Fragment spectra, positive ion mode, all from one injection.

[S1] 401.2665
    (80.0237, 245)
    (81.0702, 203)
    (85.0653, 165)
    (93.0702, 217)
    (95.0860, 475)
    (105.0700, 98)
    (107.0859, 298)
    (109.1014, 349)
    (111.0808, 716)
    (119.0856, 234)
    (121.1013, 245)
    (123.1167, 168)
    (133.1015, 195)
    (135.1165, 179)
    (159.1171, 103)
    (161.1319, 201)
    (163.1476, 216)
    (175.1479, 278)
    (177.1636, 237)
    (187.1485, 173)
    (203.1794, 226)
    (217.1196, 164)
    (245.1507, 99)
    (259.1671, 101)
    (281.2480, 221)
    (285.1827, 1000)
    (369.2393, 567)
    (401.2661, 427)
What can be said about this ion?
Small ions: 159.1171 C12H15+, 135.1165 C10H15+, 123.1167 C9H15+, 119.0856 C9H11+, 111.0808 C7H11O+, 109.1014 C8H13+, 107.0859 C8H11+, 105.0700 C8H9+, 95.0860 C7H11+, 93.0702 C7H9+, 85.0653 C5H9O+, 81.0702 C6H9+. tR 5.5 min.

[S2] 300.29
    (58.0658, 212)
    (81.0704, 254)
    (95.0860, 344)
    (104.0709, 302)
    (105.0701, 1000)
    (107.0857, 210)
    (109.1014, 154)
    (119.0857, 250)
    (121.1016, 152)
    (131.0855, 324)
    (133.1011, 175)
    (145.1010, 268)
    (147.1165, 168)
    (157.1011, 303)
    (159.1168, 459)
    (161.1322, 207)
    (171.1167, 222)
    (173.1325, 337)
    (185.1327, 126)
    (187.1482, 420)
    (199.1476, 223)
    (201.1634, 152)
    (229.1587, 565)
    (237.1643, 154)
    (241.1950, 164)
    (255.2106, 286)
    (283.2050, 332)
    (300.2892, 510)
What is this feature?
Small ions: 104.0709 C4H10NO2+, 95.0860 C7H11+, 81.0704 C6H9+, 58.0658 C3H8N+. tR 5.4 min.

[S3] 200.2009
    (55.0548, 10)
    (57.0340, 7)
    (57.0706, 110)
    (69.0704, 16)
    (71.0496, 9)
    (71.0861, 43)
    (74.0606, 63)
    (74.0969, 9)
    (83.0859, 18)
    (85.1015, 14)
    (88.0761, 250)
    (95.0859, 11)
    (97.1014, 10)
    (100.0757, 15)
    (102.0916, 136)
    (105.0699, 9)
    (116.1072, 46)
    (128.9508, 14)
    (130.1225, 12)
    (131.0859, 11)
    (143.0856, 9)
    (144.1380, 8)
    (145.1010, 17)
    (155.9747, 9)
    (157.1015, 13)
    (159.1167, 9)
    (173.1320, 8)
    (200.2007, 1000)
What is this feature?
Small ions: 116.1072 C6H14NO+, 102.0916 C5H12NO+, 100.0757 C5H10NO+, 88.0761 C4H10NO+, 85.1015 C6H13+, 83.0859 C6H11+, 74.0606 C3H8NO+, 71.0861 C5H11+, 69.0704 C5H9+, 57.0706 C4H9+. tR 5.4 min.

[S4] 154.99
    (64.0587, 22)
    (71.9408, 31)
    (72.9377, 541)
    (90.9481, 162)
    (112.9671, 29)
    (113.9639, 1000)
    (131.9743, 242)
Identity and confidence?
Likely inorganic or metal-containing ion. Estimated probability 0.80. tR 5.4 min.

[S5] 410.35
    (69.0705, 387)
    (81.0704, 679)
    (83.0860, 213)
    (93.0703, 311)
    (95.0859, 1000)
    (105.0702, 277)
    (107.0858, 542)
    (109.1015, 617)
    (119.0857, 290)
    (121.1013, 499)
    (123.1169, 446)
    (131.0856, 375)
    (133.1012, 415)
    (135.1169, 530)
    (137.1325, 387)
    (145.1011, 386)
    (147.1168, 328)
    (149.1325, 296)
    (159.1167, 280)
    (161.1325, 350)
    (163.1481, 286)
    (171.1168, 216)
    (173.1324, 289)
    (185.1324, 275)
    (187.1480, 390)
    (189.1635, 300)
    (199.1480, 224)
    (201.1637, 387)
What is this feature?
Composition C29H45O+; not identified further. The selected precursor is its M+1 isotope peak. Estimated probability 0.98. tR 5.2 min.

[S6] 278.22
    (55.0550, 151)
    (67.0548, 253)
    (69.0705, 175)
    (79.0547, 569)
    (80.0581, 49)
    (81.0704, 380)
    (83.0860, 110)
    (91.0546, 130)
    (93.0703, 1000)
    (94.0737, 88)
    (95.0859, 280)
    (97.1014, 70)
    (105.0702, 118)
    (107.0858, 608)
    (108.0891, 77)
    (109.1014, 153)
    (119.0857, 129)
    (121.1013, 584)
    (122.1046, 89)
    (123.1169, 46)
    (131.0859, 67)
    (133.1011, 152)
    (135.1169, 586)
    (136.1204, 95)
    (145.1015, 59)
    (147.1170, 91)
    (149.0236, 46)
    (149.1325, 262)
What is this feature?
Composition C18H29O2+; not identified further. The selected precursor is its M+1 isotope peak. Estimated probability 0.90. tR 5.4 min.

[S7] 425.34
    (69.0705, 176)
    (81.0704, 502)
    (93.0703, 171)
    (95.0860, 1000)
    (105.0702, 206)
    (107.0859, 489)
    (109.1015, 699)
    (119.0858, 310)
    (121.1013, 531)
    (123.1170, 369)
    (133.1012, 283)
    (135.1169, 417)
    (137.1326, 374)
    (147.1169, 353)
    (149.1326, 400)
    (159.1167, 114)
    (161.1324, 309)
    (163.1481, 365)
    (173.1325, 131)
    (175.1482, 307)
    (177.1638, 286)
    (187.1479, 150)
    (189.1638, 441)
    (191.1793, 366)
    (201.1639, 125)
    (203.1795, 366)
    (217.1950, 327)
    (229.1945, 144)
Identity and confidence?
Small ions: 173.1325 C13H17+, 163.1481 C12H19+, 161.1324 C12H17+, 159.1167 C12H15+, 149.1326 C11H17+, 147.1169 C11H15+, 137.1326 C10H17+, 135.1169 C10H15+, 123.1170 C9H15+, 119.0858 C9H11+, 109.1015 C8H13+, 107.0859 C8H11+, 105.0702 C8H9+, 95.0860 C7H11+, 93.0703 C7H9+, 81.0704 C6H9+, 69.0705 C5H9+. tR 5.4 min.

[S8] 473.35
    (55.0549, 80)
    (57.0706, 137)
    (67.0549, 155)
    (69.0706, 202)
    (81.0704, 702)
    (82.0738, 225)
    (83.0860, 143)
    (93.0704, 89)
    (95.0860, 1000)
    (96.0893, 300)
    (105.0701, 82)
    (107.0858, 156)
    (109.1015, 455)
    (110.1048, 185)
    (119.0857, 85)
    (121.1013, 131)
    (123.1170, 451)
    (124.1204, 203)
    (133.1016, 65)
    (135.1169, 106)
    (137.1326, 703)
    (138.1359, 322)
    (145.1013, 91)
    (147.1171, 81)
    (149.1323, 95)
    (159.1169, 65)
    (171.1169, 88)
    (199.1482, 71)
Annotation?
Small ions: 171.1169 C13H15+, 159.1169 C12H15+, 149.1323 C11H17+, 147.1171 C11H15+, 145.1013 C11H13+, 137.1326 C10H17+, 135.1169 C10H15+, 123.1170 C9H15+, 119.0857 C9H11+, 109.1015 C8H13+, 107.0858 C8H11+, 105.0701 C8H9+, 95.0860 C7H11+, 93.0704 C7H9+, 83.0860 C6H11+, 81.0704 C6H9+, 69.0706 C5H9+, 67.0549 C5H7+. tR 5.4 min.

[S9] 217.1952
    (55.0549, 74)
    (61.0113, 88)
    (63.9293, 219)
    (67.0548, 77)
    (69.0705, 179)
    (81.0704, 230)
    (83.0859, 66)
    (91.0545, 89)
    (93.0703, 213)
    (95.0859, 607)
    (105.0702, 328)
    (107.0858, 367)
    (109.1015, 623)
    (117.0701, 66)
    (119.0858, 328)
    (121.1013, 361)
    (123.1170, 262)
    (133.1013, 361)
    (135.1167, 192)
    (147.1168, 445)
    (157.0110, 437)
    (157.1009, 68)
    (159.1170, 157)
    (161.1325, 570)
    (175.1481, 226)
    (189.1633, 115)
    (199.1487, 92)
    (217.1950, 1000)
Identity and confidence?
Possibly a dimer of the ion at 109.1015. Small ions: 161.1325 C12H17+, 159.1170 C12H15+, 147.1168 C11H15+, 135.1167 C10H15+, 123.1170 C9H15+, 119.0858 C9H11+, 117.0701 C9H9+, 109.1015 C8H13+, 107.0858 C8H11+, 105.0702 C8H9+, 95.0859 C7H11+, 93.0703 C7H9+, 91.0545 C7H7+, 83.0859 C6H11+, 81.0704 C6H9+, 69.0705 C5H9+, 67.0548 C5H7+, 55.0549 C4H7+. tR 5.3 min.

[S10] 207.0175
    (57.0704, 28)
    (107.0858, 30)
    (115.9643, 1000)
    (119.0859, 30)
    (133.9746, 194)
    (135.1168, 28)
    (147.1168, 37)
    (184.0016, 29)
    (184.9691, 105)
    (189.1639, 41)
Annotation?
Likely inorganic or metal-containing ion. A better scan would help confirm this. Estimated probability 0.78. tR 5.6 min.

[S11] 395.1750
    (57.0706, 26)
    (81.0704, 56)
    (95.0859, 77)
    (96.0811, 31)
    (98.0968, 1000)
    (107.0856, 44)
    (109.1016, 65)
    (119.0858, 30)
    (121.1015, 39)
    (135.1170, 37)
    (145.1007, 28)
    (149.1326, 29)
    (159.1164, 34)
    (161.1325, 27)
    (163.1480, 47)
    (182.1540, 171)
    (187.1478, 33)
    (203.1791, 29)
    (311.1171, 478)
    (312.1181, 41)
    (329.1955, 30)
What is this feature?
Small ions: 109.1016 C8H13+, 98.0968 C6H12N+, 95.0859 C7H11+, 81.0704 C6H9+. tR 5.4 min.

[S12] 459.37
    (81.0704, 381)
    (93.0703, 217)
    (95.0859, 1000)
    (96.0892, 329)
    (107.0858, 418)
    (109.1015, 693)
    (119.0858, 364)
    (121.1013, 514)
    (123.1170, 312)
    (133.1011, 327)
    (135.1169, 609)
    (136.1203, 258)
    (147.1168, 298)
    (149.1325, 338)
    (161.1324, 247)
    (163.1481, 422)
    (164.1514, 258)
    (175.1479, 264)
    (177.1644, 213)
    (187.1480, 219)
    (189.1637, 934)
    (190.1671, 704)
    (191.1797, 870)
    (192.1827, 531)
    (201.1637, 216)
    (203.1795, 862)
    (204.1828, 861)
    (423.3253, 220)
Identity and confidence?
Small ions: 163.1481 C12H19+, 161.1324 C12H17+, 149.1325 C11H17+, 147.1168 C11H15+, 135.1169 C10H15+, 123.1170 C9H15+, 119.0858 C9H11+, 109.1015 C8H13+, 107.0858 C8H11+, 95.0859 C7H11+, 93.0703 C7H9+, 81.0704 C6H9+. tR 5.4 min.

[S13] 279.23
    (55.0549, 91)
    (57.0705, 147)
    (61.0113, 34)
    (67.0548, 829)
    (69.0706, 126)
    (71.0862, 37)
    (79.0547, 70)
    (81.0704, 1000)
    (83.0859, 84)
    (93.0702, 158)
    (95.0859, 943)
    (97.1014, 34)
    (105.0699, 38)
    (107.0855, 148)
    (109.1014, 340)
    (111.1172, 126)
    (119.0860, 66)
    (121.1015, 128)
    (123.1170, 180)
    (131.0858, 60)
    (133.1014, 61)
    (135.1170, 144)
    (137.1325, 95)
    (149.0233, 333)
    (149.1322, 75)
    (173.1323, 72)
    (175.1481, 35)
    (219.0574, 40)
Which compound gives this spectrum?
Small ions: 149.1322 C11H17+, 137.1325 C10H17+, 111.1172 C8H15+, 107.0855 C8H11+, 83.0859 C6H11+, 79.0547 C6H7+, 67.0548 C5H7+, 57.0705 C4H9+, 55.0549 C4H7+. tR 5.6 min.

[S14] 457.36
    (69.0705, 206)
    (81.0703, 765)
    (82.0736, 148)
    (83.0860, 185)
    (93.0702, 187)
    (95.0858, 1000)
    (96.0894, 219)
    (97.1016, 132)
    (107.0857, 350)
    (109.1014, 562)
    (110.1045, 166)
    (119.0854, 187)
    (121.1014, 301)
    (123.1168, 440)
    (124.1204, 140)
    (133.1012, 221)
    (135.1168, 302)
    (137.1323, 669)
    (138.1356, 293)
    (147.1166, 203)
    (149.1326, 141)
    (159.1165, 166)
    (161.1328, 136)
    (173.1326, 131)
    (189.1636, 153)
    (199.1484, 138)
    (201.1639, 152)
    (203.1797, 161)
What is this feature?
Small ions: 173.1326 C13H17+, 161.1328 C12H17+, 159.1165 C12H15+, 149.1326 C11H17+, 147.1166 C11H15+, 137.1323 C10H17+, 135.1168 C10H15+, 123.1168 C9H15+, 119.0854 C9H11+, 109.1014 C8H13+, 107.0857 C8H11+, 97.1016 C7H13+, 95.0858 C7H11+, 93.0702 C7H9+, 83.0860 C6H11+, 81.0703 C6H9+, 69.0705 C5H9+. tR 5.3 min.

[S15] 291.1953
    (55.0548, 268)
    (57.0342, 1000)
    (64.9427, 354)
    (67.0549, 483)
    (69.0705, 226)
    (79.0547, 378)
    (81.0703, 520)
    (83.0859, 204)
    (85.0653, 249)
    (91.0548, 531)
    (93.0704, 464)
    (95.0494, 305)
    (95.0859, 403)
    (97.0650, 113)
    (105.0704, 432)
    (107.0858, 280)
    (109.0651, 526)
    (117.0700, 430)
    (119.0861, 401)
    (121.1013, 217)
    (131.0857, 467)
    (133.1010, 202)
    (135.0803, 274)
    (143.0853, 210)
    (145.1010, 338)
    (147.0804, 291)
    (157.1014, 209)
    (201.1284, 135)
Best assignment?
Small ions: 157.1014 C12H13+, 145.1010 C11H13+, 143.0853 C11H11+, 135.0803 C9H11O+, 131.0857 C10H11+, 119.0861 C9H11+, 117.0700 C9H9+, 109.0651 C7H9O+, 107.0858 C8H11+, 105.0704 C8H9+, 97.0650 C6H9O+, 95.0859 C7H11+, 95.0494 C6H7O+, 93.0704 C7H9+, 91.0548 C7H7+, 85.0653 C5H9O+, 83.0859 C6H11+, 81.0703 C6H9+, 79.0547 C6H7+, 69.0705 C5H9+, 67.0549 C5H7+, 55.0548 C4H7+. tR 5.3 min.

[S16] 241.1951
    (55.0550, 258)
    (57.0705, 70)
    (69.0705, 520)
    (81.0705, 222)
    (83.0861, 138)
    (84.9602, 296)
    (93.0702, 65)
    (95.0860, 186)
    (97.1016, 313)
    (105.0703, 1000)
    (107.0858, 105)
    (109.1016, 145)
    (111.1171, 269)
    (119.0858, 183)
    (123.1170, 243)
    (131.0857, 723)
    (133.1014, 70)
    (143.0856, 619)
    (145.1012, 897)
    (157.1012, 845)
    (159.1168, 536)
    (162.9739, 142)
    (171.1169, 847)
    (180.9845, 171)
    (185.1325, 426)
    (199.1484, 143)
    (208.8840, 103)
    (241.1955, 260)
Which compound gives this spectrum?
Small ions: 171.1169 C13H15+, 159.1168 C12H15+, 157.1012 C12H13+, 145.1012 C11H13+, 143.0856 C11H11+, 131.0857 C10H11+, 123.1170 C9H15+, 119.0858 C9H11+, 111.1171 C8H15+, 109.1016 C8H13+, 107.0858 C8H11+, 105.0703 C8H9+, 97.1016 C7H13+, 95.0860 C7H11+, 93.0702 C7H9+, 83.0861 C6H11+, 81.0705 C6H9+, 69.0705 C5H9+, 57.0705 C4H9+. tR 5.5 min.

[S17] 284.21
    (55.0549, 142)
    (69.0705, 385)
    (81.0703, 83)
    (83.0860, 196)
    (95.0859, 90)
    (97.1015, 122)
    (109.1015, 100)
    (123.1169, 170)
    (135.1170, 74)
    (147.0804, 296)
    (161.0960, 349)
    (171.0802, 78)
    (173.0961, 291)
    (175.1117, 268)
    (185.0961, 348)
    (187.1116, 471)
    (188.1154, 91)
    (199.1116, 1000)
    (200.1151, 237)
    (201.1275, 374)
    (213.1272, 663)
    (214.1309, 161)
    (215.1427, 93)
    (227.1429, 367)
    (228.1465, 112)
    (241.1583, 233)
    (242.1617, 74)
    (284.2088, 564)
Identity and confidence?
Small ions: 135.1170 C10H15+, 123.1169 C9H15+, 109.1015 C8H13+, 97.1015 C7H13+, 95.0859 C7H11+, 83.0860 C6H11+, 81.0703 C6H9+, 69.0705 C5H9+. tR 5.2 min.

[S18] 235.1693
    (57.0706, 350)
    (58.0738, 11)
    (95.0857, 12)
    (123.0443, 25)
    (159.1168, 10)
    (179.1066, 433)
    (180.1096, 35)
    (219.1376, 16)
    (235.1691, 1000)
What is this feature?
Small ions: 123.0443 C7H7O2+. tR 5.6 min.

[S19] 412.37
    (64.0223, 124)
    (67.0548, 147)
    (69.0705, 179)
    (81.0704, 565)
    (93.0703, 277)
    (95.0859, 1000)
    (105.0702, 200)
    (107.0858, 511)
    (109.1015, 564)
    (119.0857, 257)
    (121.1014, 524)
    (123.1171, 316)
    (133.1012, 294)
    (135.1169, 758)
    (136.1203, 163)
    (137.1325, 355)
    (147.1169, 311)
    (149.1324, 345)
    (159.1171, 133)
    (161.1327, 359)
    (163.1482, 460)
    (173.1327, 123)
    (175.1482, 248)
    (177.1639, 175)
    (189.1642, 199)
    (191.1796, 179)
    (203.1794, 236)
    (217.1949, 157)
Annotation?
Small ions: 173.1327 C13H17+, 163.1482 C12H19+, 161.1327 C12H17+, 159.1171 C12H15+, 149.1324 C11H17+, 147.1169 C11H15+, 137.1325 C10H17+, 135.1169 C10H15+, 123.1171 C9H15+, 119.0857 C9H11+, 109.1015 C8H13+, 107.0858 C8H11+, 105.0702 C8H9+, 95.0859 C7H11+, 93.0703 C7H9+, 81.0704 C6H9+, 69.0705 C5H9+, 67.0548 C5H7+. tR 5.6 min.

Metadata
Organism or sample type: Euphorbiaceae
MS platform: Q-Exactive Plus
Study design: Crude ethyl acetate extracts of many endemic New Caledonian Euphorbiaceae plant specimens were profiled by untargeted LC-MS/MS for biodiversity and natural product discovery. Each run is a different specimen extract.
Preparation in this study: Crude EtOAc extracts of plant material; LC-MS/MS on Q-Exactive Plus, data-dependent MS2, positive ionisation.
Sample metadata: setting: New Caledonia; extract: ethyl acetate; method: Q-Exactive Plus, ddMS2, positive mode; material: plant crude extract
Study: New Caledonian Euphorbiaceae part2
Accession: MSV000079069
